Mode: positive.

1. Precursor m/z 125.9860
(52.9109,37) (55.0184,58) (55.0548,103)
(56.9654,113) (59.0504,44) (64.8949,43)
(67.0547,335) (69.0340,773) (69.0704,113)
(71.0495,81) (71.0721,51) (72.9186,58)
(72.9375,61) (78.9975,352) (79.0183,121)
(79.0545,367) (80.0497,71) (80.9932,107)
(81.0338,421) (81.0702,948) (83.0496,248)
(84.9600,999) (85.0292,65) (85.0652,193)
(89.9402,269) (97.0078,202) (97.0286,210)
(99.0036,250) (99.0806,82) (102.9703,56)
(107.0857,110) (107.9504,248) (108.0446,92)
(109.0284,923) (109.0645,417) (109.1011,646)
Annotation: Fragments with one fitting formula: 79.0183 C5H3O+. Retention time: 1.9 min.

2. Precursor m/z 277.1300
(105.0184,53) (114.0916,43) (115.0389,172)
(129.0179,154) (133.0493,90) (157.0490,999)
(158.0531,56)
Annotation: Fragments with one fitting formula: 115.0389 C5H7O3+, 105.0184 C3H5O4+. Retention time: 1.9 min.

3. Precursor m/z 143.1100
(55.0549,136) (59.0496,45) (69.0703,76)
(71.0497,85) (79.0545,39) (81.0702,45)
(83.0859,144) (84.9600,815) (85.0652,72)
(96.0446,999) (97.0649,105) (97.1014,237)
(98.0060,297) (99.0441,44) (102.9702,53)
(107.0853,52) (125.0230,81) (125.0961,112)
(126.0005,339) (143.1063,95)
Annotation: No confident match or formula. Retention time: 1.9 min.

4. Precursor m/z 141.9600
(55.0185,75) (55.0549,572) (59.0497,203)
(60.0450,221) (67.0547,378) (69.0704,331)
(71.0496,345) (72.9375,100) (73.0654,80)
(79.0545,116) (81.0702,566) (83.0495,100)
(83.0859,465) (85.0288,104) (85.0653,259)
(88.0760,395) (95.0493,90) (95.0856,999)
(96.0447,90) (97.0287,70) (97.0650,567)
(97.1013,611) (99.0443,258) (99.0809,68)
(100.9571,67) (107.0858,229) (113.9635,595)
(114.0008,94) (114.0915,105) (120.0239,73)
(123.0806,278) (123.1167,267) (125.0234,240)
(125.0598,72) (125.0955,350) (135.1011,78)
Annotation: Unknown. Retention time: 1.9 min.

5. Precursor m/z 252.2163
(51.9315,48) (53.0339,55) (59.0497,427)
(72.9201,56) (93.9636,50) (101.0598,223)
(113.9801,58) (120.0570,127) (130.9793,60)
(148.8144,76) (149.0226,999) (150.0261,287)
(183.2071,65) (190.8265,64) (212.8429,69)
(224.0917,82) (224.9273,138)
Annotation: No annotation. Retention time: 1.9 min.

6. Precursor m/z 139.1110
(56.9655,402) (67.0547,36) (69.0340,36)
(69.0704,220) [C5H9+] (79.0547,96) [C6H7+] (81.0703,161) [C6H9+]
(83.0496,532) [C5H7O+] (84.9601,999) (93.0702,307) [C7H9+]
(95.0857,140) [C7H11+] (97.0648,147) [C6H9O+] (98.9756,60)
(102.9703,68) (103.0066,74) (110.0125,36)
(119.0176,75) (121.0291,115) (121.0395,220)
(121.1011,289) [C9H13+] (128.0232,35) (139.1116,365) [C9H15O+ precursor]
Annotation: Ion formula C9H15O+; adduct and structure open. Retention time: 1.8 min.
Possible structures for C9H14O [M+H]+ (probability): Trans,cis-2,6-Nonadienal, CCC=CCCC=CC=O, p=0.14; 7-methyloct-6-en-1-yn-3-ol, C#CC(O)CCC=C(C)C, p=0.05; CC(C)C1C=CC(=O)CC1, p=0.05; something else, p=0.76

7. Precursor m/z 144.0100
(55.0549,25) (56.9653,20) (59.0497,14)
(69.0340,37) [C4H5O+] (69.0704,13) (71.0495,22)
(81.0701,17) (83.0859,26) (84.9600,398)
(85.0287,41) [C4H5O2+] (85.0650,20) (96.0446,340) [C5H6NO+]
(97.0284,18) [C5H5O2+] (97.0477,13) (97.0648,16)
(97.1014,53) (98.0060,82) [C4H4NS+] (99.0444,26)
(100.1121,28) (102.9704,28) (103.0065,13)
(107.0854,14) (125.0958,22) (126.0007,97) [C5H4NOS+]
(144.0109,999) [C5H6NO2S+ precursor]
Annotation: Likely formula C5H5NO2S ([M+H]+, ion C5H6NO2S+). Retention time: 1.8 min.

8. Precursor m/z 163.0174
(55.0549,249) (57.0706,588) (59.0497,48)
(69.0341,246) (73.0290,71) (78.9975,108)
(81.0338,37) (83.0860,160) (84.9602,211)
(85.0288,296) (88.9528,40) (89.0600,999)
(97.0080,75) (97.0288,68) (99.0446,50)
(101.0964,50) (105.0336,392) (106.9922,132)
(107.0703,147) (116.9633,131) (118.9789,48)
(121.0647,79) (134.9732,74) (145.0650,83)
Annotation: Fragments with one fitting formula: 97.0288 C5H5O2+, 85.0288 C4H5O2+, 73.0290 C3H5O2+, 69.0341 C4H5O+, 55.0549 C4H7+. Retention time: 1.8 min.

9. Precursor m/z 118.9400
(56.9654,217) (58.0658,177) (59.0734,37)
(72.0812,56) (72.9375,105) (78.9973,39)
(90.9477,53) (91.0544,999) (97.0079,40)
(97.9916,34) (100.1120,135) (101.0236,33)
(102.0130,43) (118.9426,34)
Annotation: No annotation. Retention time: 1.9 min.

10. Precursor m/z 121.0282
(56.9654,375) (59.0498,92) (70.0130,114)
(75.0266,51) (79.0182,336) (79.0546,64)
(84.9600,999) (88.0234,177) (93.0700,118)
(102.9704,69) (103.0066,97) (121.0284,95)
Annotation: Ion formula C7H5O2+; adduct and structure open. May be an in-source fragment. Much of the strong signal is not assigned to this ion. Retention time: 1.8 min.

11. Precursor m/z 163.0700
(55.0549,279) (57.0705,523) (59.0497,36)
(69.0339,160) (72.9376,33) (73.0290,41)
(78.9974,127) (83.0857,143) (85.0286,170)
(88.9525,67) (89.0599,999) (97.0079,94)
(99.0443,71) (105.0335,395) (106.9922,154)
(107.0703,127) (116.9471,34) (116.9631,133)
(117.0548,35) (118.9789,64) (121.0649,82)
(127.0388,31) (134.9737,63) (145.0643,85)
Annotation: Fragments with one fitting formula: 107.0703 C4H11O3+, 89.0599 C4H9O2+, 85.0286 C4H5O2+. Possible markers: 89.0599 (polyethylene glycol unit). Retention time: 1.9 min.

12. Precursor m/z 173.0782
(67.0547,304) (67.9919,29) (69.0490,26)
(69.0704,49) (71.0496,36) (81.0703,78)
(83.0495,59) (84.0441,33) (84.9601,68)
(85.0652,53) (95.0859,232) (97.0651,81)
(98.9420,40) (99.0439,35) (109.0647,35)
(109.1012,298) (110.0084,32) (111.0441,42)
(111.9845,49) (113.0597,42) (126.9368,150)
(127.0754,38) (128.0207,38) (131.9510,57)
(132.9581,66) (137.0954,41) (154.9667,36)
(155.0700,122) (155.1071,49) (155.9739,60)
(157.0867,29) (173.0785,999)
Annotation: Tentative composition C6H14NaO4+. A better scan would help confirm this. Retention time: 1.9 min.

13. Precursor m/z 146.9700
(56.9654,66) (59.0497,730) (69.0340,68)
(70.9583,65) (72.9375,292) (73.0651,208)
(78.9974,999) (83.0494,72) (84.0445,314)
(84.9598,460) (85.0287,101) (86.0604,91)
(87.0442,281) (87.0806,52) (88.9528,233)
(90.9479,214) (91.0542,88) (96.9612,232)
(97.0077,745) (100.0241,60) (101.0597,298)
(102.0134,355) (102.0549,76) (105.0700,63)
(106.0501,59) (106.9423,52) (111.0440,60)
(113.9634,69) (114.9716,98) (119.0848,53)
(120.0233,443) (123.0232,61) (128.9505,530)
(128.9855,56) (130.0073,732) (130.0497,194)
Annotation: Unknown. Retention time: 1.8 min.

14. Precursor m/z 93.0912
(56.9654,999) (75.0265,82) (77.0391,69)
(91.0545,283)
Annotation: Unknown. Retention time: 1.8 min.

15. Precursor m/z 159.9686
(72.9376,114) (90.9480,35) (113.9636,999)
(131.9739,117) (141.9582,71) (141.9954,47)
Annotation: Reads as inorganic or metal-containing ion. Retention time: 1.9 min.

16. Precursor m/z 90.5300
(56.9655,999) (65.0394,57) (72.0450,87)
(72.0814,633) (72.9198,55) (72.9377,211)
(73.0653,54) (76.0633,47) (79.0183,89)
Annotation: No annotation. Retention time: 1.8 min.

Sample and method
The study covers: Bacteria, Fungi
Instrument: Q Exactive Plus
Material: building material coupon swab
Setting: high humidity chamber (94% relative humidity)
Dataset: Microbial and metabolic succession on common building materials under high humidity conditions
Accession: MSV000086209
